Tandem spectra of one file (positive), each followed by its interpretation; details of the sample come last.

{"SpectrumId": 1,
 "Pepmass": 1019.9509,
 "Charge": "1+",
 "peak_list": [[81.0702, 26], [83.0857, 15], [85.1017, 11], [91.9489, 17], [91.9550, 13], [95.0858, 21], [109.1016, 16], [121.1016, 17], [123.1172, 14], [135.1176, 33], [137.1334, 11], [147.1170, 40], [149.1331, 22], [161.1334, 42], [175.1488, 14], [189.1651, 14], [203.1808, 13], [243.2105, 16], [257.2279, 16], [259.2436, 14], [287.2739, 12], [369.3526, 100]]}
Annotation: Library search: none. No formula scored well. By mass alone: 161.1334 C12H17+, 149.1331 C11H17+, 147.1170 C11H15+, 137.1334 C10H17+, 135.1176 C10H15+, 123.1172 C9H15+, 121.1016 C9H13+, 109.1016 C8H13+, 95.0858 C7H11+, 85.1017 C6H13+, 83.0857 C6H11+, 81.0702 C6H9+. RT 22.0 min. Energy setting: 27.5.

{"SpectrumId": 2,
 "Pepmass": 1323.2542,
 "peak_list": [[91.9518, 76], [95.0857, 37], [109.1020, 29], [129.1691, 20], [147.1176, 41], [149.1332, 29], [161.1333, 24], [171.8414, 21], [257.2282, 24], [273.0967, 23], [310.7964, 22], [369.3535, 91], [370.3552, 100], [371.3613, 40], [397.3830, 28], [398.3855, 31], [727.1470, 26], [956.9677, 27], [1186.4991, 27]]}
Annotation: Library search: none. No formula scored well. By mass alone: 161.1333 C12H17+, 149.1332 C11H17+, 147.1176 C11H15+, 109.1020 C8H13+, 95.0857 C7H11+. RT 22.0 min. Energy setting: 27.5.

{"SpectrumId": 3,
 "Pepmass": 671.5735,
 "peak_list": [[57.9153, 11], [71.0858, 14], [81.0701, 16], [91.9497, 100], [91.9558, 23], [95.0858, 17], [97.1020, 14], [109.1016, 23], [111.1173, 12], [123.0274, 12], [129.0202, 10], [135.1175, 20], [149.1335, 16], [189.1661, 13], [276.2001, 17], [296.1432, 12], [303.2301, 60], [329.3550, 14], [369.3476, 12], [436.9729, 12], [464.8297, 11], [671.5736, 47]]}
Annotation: Ion formula C45H76NaO2+; adduct and structure open. This ion alone may not settle the call. RT 22.0 min. Energy setting: 27.5.

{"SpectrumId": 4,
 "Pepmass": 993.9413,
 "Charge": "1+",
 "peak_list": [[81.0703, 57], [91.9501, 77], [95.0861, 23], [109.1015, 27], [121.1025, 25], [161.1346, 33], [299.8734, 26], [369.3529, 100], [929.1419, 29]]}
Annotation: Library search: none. No formula scored well. By mass alone: 121.1025 C9H13+, 109.1015 C8H13+, 95.0861 C7H11+, 81.0703 C6H9+. RT 22.0 min. Energy setting: 27.5.

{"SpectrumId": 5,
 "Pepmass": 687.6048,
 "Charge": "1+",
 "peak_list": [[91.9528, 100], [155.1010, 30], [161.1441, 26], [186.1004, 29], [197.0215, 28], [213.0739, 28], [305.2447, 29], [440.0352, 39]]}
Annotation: Ion formula C46H80NaO2+; adduct and structure open. This ion alone may not settle the call. Much of the strong signal is not assigned to this ion. RT 22.0 min. Energy setting: 27.5.

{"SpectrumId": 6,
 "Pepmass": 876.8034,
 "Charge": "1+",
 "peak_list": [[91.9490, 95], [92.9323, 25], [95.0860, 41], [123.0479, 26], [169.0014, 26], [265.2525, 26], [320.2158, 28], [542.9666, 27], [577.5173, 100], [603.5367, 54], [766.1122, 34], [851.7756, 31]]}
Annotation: Ion formula C55H106NO6+; adduct and structure open. RT 22.1 min. Energy setting: 27.5.

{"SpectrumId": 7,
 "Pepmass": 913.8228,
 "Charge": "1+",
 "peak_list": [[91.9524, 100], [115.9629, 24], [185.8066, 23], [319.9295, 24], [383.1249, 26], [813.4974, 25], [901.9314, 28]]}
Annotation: Ion formula probably C57H110NaO6+. This ion alone may not settle the call. Much of the strong signal is not assigned to this ion. RT 22.1 min. Energy setting: 27.5.

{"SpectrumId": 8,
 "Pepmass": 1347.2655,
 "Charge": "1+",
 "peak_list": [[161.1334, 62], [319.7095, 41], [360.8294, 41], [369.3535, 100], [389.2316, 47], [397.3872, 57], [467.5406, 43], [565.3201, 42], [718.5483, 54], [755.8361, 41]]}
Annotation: Ion formula C92H164NO4+; adduct and structure open. This ion alone may not settle the call. RT 22.1 min. Energy setting: 27.5.

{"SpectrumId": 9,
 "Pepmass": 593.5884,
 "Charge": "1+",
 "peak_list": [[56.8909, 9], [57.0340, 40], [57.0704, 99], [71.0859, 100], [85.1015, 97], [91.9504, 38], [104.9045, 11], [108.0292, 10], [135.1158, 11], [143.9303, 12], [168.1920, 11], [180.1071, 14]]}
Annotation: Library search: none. Candidate ion formulas, none certain: C39H77O3+ (55% of fragment height). Top candidate: [M+H]+ of C39H76O3. Under C39H77O3+: fragments: 85.1015 C6H13+, 71.0859 C5H11+, 57.0704 C4H9+, 57.0340 C3H5O+. RT 22.1 min. Energy setting: 27.5.

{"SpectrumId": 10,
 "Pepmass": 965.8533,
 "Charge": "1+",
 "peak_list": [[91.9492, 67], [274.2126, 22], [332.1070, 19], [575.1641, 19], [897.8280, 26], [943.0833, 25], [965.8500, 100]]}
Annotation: Ion formula C61H114NaO6+; adduct and structure open. This ion alone may not settle the call. RT 22.1 min. Energy setting: 27.5.

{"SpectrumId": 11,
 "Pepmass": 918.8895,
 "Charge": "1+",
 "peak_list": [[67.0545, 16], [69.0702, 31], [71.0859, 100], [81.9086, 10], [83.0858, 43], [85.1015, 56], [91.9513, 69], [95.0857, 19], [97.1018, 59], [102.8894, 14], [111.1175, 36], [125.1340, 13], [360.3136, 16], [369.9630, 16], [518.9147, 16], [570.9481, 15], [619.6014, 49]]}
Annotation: Ion formula probably C59H116NO5+. RT 22.1 min. Energy setting: 27.5.
Assigned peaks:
- 619.6014: C41H79O3+
- 360.3136: C20H42NO4+
- 125.1340: C9H17+
- 111.1175: C8H15+
- 97.1018: C7H13+
- 95.0857: C7H11+
- 85.1015: C6H13+
- 83.0858: C6H11+
- 71.0859: C5H11+
- 69.0702: C5H9+
- 67.0545: C5H7+

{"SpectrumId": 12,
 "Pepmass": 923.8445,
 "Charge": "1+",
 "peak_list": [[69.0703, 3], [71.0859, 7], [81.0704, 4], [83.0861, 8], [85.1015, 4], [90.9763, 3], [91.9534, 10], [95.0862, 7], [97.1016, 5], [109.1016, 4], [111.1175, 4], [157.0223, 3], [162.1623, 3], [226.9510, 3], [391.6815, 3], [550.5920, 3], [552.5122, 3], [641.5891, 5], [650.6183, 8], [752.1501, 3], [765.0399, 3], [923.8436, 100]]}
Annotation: Ion formula probably C59H112NaO5+. RT 22.1 min. Energy setting: 27.5.
Assigned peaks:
- 923.8436: C59H112NaO5+ precursor
- 111.1175: C8H15+
- 109.1016: C8H13+
- 97.1016: C7H13+
- 95.0862: C7H11+
- 85.1015: C6H13+
- 83.0861: C6H11+
- 81.0704: C6H9+
- 71.0859: C5H11+
- 69.0703: C5H9+

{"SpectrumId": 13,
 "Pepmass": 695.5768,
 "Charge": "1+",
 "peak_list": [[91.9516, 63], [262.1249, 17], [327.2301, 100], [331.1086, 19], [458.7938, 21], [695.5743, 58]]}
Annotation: Ion formula C47H76NaO2+; adduct and structure open. A better scan would help confirm this. RT 22.1 min. Energy setting: 27.5.

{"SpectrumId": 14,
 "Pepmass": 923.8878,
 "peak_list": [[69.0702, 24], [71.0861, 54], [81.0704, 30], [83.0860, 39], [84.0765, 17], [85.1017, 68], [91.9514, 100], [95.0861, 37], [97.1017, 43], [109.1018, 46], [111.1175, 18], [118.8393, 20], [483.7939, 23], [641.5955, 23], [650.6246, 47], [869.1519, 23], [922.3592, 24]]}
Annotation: Ion formula C58H116NO6+; adduct and structure open. Class: Glycerolipids. The selected precursor is its M+1 isotope peak. The spectrum may be mixed. RT 22.1 min. Energy setting: 27.5.

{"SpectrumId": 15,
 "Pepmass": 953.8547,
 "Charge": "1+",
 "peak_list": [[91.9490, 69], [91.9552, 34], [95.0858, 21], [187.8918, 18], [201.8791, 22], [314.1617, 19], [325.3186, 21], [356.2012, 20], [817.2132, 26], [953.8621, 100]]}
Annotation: Ion formula C60H114NaO6+; adduct and structure open. This ion alone may not settle the call. Much of the strong signal is not assigned to this ion. RT 22.1 min. Energy setting: 27.5.

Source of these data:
Mass spectrometer: Thermo Q Exactive Orbitrap
Sample: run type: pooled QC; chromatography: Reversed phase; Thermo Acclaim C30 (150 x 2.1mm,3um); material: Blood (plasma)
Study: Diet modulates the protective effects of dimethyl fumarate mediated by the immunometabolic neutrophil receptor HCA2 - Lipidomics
